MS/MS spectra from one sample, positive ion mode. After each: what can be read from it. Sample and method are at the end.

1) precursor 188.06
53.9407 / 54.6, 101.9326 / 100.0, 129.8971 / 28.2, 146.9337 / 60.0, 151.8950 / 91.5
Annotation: Likely inorganic or metal-containing ion. A better scan would help confirm this. RT 2.4 min.

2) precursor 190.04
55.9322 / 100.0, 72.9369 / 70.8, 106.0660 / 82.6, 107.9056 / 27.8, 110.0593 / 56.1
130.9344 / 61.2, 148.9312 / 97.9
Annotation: Likely inorganic or metal-containing ion. A better scan would help confirm this. RT 2.4 min.

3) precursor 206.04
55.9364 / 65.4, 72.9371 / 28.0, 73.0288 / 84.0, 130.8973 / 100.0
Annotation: Likely inorganic or metal-containing ion. A better scan would help confirm this. RT 2.4 min.

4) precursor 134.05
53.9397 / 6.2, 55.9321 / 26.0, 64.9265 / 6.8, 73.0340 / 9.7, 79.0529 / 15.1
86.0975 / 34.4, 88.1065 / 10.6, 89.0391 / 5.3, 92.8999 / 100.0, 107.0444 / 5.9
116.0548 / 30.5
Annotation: Likely inorganic or metal-containing ion. A better scan would help confirm this. RT 2.4 min.

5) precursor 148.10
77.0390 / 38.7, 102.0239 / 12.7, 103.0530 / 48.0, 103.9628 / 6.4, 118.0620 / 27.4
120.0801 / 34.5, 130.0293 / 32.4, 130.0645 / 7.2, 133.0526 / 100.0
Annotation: Likely inorganic or metal-containing ion. A better scan would help confirm this. RT 2.4 min.

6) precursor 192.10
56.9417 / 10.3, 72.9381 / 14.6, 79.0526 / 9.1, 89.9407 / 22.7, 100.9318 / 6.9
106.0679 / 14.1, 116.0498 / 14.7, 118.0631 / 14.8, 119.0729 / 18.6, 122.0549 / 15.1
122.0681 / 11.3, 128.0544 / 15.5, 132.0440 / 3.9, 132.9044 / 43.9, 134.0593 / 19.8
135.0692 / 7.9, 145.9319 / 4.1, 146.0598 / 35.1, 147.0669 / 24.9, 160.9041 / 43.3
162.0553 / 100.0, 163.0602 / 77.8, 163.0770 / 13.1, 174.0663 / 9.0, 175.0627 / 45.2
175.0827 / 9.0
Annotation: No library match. Formula: undetermined. By mass alone: 163.0602 C6H11O5+, 147.0669 C7H7N4+, 146.0598 C9H8NO+, 116.0498 C8H6N+. Often a marker: 163.0602 (hexose oxonium); isomers are possible. RT 2.4 min.

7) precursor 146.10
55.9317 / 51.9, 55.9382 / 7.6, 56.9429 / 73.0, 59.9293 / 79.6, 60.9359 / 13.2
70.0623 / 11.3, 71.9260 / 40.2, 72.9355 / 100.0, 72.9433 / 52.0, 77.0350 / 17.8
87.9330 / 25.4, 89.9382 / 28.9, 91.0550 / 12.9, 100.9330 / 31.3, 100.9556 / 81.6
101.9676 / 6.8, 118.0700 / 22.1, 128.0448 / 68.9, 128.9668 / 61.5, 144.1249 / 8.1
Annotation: Likely inorganic or metal-containing ion. RT 2.4 min.

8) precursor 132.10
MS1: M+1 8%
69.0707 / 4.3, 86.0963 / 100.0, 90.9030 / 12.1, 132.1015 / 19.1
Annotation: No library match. Formula: undetermined. By mass alone: 86.0963 C5H12N+. Often a marker: 86.0963 (leucine or isoleucine immonium); isomers are possible. RT 2.4 min.

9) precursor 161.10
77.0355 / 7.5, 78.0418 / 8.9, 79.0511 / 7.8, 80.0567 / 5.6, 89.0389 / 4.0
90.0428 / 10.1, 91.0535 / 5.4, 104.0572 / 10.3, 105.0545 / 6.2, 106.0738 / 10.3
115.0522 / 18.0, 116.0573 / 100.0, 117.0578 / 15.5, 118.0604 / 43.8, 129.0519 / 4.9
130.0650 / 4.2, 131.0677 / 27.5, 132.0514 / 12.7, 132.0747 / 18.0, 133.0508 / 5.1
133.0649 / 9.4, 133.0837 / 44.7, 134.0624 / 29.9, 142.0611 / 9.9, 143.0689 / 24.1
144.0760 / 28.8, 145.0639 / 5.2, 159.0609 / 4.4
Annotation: Likely inorganic or metal-containing ion. A better scan would help confirm this. RT 2.4 min.

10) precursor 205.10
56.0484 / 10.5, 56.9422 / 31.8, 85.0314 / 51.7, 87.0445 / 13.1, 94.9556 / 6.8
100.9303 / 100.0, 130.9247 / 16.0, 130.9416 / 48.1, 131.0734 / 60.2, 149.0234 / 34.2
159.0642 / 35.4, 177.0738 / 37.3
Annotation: Likely inorganic or metal-containing ion. A better scan would help confirm this. RT 2.4 min.

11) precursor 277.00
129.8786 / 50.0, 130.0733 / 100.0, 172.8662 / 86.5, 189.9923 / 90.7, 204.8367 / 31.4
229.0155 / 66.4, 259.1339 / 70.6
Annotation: Likely inorganic or metal-containing ion. A better scan would help confirm this. RT 2.4 min.

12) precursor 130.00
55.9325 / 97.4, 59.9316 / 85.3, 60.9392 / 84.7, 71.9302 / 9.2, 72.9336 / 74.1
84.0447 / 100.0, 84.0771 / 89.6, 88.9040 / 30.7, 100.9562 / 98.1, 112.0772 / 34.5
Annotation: Likely inorganic or metal-containing ion. RT 2.4 min.

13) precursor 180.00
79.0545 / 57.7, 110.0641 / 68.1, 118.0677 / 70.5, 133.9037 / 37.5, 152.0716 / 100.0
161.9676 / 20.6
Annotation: Likely inorganic or metal-containing ion. A better scan would help confirm this. RT 2.5 min.

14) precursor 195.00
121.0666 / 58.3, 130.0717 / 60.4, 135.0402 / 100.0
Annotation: Likely inorganic or metal-containing ion. A better scan would help confirm this. RT 2.5 min.

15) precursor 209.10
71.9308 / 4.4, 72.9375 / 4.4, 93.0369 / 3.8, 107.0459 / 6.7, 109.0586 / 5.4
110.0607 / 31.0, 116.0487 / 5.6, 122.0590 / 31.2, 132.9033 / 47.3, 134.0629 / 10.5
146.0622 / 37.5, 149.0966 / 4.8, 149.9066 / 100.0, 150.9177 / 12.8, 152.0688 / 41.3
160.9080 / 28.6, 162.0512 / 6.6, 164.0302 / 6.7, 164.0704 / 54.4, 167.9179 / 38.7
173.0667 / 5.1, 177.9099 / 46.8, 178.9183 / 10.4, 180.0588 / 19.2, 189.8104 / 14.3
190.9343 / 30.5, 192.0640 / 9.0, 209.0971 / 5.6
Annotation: Likely inorganic or metal-containing ion. A better scan would help confirm this. RT 2.5 min.

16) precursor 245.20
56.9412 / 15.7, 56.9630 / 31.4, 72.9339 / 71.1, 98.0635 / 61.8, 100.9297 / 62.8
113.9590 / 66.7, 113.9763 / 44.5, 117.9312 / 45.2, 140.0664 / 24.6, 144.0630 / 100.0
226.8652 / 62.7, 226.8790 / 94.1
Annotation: Likely inorganic or metal-containing ion. A better scan would help confirm this. RT 2.5 min.

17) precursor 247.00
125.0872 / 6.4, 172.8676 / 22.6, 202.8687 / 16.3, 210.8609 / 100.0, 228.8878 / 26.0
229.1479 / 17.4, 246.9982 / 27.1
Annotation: Likely inorganic or metal-containing ion. A better scan would help confirm this. RT 2.5 min.

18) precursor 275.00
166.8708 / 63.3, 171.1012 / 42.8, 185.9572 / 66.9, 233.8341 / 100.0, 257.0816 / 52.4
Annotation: Likely inorganic or metal-containing ion. A better scan would help confirm this. RT 2.5 min.

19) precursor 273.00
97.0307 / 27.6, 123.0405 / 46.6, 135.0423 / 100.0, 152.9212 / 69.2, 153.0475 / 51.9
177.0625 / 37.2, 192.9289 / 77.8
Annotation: Likely inorganic or metal-containing ion. A better scan would help confirm this. RT 2.5 min.

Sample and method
Sample origin: Mus musculus
Acquired on: ABI Sciex 5600 TripleTOF
Run details: genotype: Ahr knockout (Ahr-/-); material: serum; treatment: none (chow diet); chromatography: Reversed phase; ACQUITY UPLC BEH C18 (100 x 2.1mm,1.7um)
Project: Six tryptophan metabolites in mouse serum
